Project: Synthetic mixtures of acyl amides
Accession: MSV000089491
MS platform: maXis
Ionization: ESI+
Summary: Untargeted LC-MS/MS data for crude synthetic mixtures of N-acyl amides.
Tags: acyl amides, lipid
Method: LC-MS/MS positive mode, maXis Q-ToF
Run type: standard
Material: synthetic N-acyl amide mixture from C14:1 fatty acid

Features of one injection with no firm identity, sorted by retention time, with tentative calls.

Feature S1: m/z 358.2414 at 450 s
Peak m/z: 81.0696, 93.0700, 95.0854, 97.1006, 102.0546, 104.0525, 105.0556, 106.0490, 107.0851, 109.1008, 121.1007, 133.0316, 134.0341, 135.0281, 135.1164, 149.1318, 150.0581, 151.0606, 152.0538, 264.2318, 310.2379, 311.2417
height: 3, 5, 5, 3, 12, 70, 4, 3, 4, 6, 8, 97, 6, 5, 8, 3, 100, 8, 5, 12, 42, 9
Best ion formula, uncertain: C19H36NO3S+. Class: Carboxylic acids and derivatives.
Peaks: 93.0700 C7H9+; 95.0854 C7H11+; 102.0546 C4H8NO2+; 104.0525 C4H10NS+; 109.1008 C8H13+; 121.1007 C9H13+; 133.0316 C5H9O2S+; 135.1164 C10H15+; 150.0581 C5H12NO2S+; 264.2318 C17H30NO+; 310.2379 C18H32NO3+

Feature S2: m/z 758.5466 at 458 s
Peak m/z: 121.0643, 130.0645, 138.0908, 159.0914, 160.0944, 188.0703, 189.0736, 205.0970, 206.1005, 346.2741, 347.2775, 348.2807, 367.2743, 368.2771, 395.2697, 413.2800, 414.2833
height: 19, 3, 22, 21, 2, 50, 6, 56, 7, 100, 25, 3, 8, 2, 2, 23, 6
Fragments with one fitting formula: 159.0914 C10H11N2+, 121.0643 C8H9O+. Possible markers: 159.0914 (tryptophan immonium). No formula scored well. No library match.

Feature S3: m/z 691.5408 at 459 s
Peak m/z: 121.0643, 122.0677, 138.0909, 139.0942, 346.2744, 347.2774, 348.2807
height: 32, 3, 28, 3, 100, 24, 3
Possibly a dimer of the ion at 346.2744. Fragments with one fitting formula: 138.0909 C8H12NO+, 121.0643 C8H9O+. Formula candidates: C37H76N2O7P+ (95% of fragment height). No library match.

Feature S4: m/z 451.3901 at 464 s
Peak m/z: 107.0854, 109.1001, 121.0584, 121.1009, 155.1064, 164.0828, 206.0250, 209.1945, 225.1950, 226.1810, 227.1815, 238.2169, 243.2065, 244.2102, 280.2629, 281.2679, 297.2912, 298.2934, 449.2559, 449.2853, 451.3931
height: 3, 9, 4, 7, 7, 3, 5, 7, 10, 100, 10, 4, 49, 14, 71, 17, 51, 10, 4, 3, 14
Fragments with one fitting formula: 155.1064 C9H15O2+, 121.1009 C9H13+, 109.1001 C8H13+. No formula scored well. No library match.

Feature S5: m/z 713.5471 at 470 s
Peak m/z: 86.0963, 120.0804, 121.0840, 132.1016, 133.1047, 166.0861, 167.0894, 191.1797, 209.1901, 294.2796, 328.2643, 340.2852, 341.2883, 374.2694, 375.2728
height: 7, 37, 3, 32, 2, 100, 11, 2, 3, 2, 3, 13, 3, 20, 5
Best ion formula, uncertain: C43H73N2O6+.
Peaks: 86.0963 C5H12N+; 120.0804 C8H10N+; 132.1016 C6H14NO2+; 166.0861 C9H12NO2+; 340.2852 C20H38NO3+; 374.2694 C23H36NO3+

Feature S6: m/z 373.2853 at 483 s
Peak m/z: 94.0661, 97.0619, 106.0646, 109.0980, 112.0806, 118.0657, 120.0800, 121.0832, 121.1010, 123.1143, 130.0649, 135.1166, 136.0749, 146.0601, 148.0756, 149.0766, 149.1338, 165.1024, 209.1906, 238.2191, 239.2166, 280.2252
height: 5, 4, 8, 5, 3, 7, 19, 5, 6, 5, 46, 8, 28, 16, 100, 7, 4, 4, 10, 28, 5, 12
Ion C23H37N2O2+, likely [M+H]+ of C23H36N2O2; structure open. This scan alone may not settle the call.
Possible structures for C23H36N2O2 [M+H]+ (probability): N-[2-(5-hydroxy-1H-indol-3-yl)ethyl]tridecanamide, CCCCCCCCCCCCC(=O)NCCc1c[nH]c2ccc(O)cc12 (in silico), p=14%; something else, p=86%
Peaks: 106.0646 C7H8N+; 118.0657 C8H8N+; 120.0800 C8H10N+; 121.1010 C9H13+; 130.0649 C9H8N+; 135.1166 C10H15+; 136.0749 C8H10NO+; 146.0601 C9H8NO+; 148.0756 C9H10NO+; 280.2252 C17H30NO2+

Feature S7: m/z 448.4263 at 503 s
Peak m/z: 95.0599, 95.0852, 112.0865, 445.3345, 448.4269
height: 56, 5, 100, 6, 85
[M+H]+ of C28H53N3O; a weak lead is histamine-C23:0, CCCCCCCCCCCCCCCCCCCCCCC(=O)NCCc1ncc[nH]1 or something close to it. Class: Fatty Acyls.
Possible structures for C28H53N3O [M+H]+ (probability): histamine-C23:0, CCCCCCCCCCCCCCCCCCCCCCC(=O)NCCc1ncc[nH]1, p=28%; N-[2-(1H-imidazol-5-yl)ethyl]tricosanamide, CCCCCCCCCCCCCCCCCCCCCCC(=O)NCCc1cnc[nH]1 (in silico), p=6%; something else, p=66%
Peaks: 95.0599 C5H7N2+; 95.0852 C7H11+; 112.0865 C5H10N3+; 448.4269 C28H54N3O+ precursor

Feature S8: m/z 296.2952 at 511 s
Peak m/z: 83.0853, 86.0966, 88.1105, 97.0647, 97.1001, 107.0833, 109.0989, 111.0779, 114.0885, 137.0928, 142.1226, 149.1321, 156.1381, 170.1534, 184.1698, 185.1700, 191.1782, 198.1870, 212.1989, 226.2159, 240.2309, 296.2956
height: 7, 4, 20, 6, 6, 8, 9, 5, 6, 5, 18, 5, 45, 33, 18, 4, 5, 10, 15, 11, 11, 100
[M+H]+ of C19H37NO; a weak lead is amylamine-C14:1, CCCCC=CCCCCCCCC(=O)NCCCCC or something close to it.
Peaks: 83.0853 C6H11+; 86.0966 C5H12N+; 97.0647 C6H9O+; 97.1001 C7H13+; 142.1226 C8H16NO+; 149.1321 C11H17+; 156.1381 C9H18NO+; 170.1534 C10H20NO+; 184.1698 C11H22NO+; 226.2159 C14H28NO+; 240.2309 C15H30NO+; 296.2956 C19H38NO+ precursor

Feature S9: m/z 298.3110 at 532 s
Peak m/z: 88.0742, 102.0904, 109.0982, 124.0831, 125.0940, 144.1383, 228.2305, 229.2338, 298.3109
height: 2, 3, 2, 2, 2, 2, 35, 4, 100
Ion C19H40NO+, likely [M+H]+ of C19H39NO; structure open.
Possible structures for C19H39NO [M+H]+ (probability): amylamine-C14:0, CCCCCCCCCCCCCC(=O)NCCCCC, p=18%; CCCCCCCCCCCCCC(=O)NCC(C)CC (in silico), p=10%; 3-methylbutan-1-amine tetradecanoyl chloride, CCCCCCCCCCCCCC(=O)NCCC(C)C, p=4%; something else, p=68%
Peaks: 102.0904 C5H12NO+; 144.1383 C8H18NO+; 228.2305 C14H30NO+; 298.3109 C19H40NO+ precursor

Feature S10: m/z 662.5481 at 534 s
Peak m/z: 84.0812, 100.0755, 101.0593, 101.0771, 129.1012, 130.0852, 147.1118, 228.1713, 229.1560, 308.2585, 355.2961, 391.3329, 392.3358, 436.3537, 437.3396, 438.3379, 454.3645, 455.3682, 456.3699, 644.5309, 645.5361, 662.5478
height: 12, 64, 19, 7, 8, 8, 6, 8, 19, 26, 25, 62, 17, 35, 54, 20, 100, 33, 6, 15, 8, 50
Fragments with one fitting formula: 147.1118 C6H15N2O2+, 101.0593 C5H9O2+, 100.0755 C5H10NO+, 84.0812 C5H10N+. No formula scored well. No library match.

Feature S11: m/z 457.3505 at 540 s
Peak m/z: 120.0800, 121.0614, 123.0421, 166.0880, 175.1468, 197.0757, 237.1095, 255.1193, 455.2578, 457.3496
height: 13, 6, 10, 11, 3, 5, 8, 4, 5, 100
Best ion formula, uncertain: C29H46NO3+. What was isolated is the M+1 isotope of that ion.

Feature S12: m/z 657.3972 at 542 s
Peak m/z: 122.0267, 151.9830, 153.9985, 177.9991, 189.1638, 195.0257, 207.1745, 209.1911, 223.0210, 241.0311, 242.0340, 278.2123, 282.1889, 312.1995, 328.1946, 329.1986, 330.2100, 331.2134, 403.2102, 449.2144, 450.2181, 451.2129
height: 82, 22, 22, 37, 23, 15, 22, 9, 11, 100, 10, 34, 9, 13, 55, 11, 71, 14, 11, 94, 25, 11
No formula scored well. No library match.

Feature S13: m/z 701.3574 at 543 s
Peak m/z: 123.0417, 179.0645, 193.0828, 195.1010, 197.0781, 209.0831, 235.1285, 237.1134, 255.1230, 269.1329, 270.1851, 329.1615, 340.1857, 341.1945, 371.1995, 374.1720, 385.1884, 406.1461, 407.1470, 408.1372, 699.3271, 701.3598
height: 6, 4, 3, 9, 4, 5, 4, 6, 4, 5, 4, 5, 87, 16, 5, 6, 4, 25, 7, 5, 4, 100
No formula scored well. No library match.

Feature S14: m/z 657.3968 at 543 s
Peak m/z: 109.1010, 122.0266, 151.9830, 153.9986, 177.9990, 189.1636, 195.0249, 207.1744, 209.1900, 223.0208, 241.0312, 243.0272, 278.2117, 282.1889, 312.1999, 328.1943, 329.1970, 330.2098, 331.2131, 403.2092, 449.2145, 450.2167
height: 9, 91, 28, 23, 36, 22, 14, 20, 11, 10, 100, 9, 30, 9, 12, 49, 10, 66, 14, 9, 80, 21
Fragments with one fitting formula: 109.1010 C8H13+. No formula scored well. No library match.

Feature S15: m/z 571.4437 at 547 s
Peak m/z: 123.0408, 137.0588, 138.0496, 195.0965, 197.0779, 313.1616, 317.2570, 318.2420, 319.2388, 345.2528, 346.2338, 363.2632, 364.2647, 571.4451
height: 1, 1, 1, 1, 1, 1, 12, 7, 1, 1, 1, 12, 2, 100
Ion C33H60N2NaO4+, likely [M+Na]+ of C33H60N2O4; structure open. Class: Carboxylic acids and derivatives. This ion alone may not settle the call.
Peaks: 137.0588 C8H9O2+; 197.0779 C8H14NaO4+; 317.2570 C20H33N2O+; 318.2420 C20H32NO2+; 345.2528 C21H33N2O2+; 346.2338 C19H33NNaO3+; 363.2632 C21H35N2O3+; 571.4451 C33H60N2NaO4+ precursor

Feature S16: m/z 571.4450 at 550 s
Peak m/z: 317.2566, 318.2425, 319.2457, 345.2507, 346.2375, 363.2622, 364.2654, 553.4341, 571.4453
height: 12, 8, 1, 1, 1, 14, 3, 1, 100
Ion C33H60N2NaO4+, likely [M+Na]+ of C33H60N2O4; structure open. Class: Carboxylic acids and derivatives. This ion alone may not settle the call.
Peaks: 318.2425 C20H32NO2+; 345.2507 C19H34N2NaO2+; 346.2375 C21H32NO3+; 553.4341 C33H58N2NaO3+; 571.4453 C33H60N2NaO4+ precursor

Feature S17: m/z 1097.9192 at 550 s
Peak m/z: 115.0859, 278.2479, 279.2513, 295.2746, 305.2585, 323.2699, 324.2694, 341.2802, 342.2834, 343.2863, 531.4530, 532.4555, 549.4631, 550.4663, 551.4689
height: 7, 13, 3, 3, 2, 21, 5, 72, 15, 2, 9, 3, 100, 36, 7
Best ion formula, uncertain: C66H121N4O8+. This ion alone may not settle the call. Some main peaks are unassigned, so the spectrum may be mixed.

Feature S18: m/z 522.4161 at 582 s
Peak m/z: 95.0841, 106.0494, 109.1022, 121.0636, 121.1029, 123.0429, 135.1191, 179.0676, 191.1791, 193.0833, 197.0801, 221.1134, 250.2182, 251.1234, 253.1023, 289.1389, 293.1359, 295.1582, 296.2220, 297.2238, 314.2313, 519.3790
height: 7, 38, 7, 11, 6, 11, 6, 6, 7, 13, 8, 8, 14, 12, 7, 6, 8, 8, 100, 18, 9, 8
Ion C31H56NO5+, likely [M+H]+ of C31H55NO5; structure open. Class: Carboxylic acids and derivatives.
Possible structures for C31H55NO5 [M+H]+ (probability): CCCCC=CCCCCCCCC(=O)OC(C=CCCCCC)CCCCCCC(=O)NCC(=O)O, p=45%; CCCCC=CCCCCCCCC(=O)N(C(=O)CCCCCCCC=CCCCC)C(CO)C(=O)O (in silico), p=6%; something else, p=49%
Peaks: 106.0494 C3H8NO3+; 121.0636 C8H9O+; 191.1791 C14H23+; 197.0801 C10H13O4+; 296.2220 C17H30NO3+; 314.2313 C17H32NO4+

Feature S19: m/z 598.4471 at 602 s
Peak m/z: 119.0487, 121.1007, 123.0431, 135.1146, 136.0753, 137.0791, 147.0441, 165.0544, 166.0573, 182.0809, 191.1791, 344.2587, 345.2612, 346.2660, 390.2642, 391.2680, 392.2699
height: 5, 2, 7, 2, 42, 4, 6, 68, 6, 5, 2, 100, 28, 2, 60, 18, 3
Best ion formula, uncertain: C37H60NO5+.
Peaks: 119.0487 C8H7O+; 136.0753 C8H10NO+; 147.0441 C9H7O2+; 165.0544 C9H9O3+; 182.0809 C9H12NO3+; 344.2587 C22H34NO2+; 390.2642 C23H36NO4+

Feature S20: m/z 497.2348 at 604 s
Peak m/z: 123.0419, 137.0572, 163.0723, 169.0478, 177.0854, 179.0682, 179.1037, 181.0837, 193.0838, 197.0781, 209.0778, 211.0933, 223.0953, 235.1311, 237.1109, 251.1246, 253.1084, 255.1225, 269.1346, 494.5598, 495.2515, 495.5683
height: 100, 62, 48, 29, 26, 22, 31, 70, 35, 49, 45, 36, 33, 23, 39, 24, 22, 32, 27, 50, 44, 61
Best ion formula, uncertain: C23H38NaO10+. This scan alone may not settle the call.
Peaks: 137.0572 C6H10NaO2+; 163.0723 C8H12NaO2+; 179.0682 C8H12NaO3+; 179.1037 C9H16NaO2+; 181.0837 C8H14NaO3+; 193.0838 C9H14NaO3+; 197.0781 C8H14NaO4+; 209.0778 C9H14NaO4+; 211.0933 C9H16NaO4+; 223.0953 C12H15O4+; 235.1311 C14H19O3+; 237.1109 C13H17O4+; 251.1246 C12H20NaO4+; 255.1225 C13H19O5+; 269.1346 C12H22NaO5+

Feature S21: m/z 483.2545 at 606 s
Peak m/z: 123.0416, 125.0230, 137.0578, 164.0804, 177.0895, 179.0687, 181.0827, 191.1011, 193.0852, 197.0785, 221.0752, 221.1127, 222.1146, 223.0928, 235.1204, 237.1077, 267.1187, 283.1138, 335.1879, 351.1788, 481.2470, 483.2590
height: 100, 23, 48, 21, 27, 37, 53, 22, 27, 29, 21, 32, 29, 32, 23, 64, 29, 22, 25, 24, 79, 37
Fragments with one fitting formula: 125.0230 C6H5O3+. No formula scored well. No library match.

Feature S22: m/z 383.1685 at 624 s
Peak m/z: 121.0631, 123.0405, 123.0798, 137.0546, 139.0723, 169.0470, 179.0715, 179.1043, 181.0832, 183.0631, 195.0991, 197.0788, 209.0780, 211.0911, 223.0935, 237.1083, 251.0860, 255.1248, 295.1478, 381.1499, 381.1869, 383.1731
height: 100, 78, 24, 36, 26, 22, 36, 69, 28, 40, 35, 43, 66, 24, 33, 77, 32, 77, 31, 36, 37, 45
Ion C17H28NaO8+, likely [M+Na]+ of C17H28O8; structure open.
Peaks: 123.0798 C8H11O+; 139.0723 C6H12NaO2+; 169.0470 C6H10NaO4+; 179.1043 C9H16NaO2+; 181.0832 C8H14NaO3+; 183.0631 C7H12NaO4+; 195.0991 C9H16NaO3+; 197.0788 C8H14NaO4+; 209.0780 C9H14NaO4+; 223.0935 C10H16NaO4+; 237.1083 C11H18NaO4+
